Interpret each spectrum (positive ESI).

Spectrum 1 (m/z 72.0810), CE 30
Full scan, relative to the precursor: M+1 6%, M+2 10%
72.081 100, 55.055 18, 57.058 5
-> Ion formula C4H10N+; adduct and structure open. Possibly formed in the source. Confidence 1.00. Retention time: 8.7 min.
Peak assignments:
55.055 C4H7+ (NH3 lost)
72.081 precursor

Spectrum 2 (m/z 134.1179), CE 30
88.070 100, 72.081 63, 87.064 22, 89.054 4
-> Likely formula C6H15NO2 ([M+H]+, ion C6H16NO2+). Some main peaks are unassigned, so the spectrum may be mixed. The spectrum may be mixed. Retention time: 8.8 min.

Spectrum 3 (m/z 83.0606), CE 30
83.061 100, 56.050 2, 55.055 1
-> Likely formula C4H6N2 ([M+H]+, ion C4H7N2+). Confidence 0.93. Retention time: 8.8 min.
Peak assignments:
56.050 C3H6N+ (HCN lost)
83.061 precursor
Possible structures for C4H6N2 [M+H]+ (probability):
Fomepizole, Cc1cn[nH]c1 0.35
4-methylimidazole, Cc1cnc[nH]1 0.05
N-methylpyrazole, Cn1cccn1 0.04
5-methyl-1H-pyrazole, Cc1ccn[nH]1 0.03
1-Methylimidazole, Cn1ccnc1 0.03
other 0.50

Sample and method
Source: Homo sapiens
MS platform: Thermo Q Exactive Plus Orbitrap
Sample: time: time point 6; method: HILIC, positive mode; material: jejunum lumen supernatant; factor: Time point 6
Data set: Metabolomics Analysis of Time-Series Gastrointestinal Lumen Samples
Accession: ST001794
